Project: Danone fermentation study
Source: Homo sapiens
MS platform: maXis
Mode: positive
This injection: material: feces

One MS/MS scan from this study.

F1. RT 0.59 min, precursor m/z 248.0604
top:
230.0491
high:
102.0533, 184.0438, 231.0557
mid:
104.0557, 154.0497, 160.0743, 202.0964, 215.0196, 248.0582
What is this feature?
C11H16Cl2NO+; most likely C11H15Cl2NO as [M+H]+. No structure assigned.
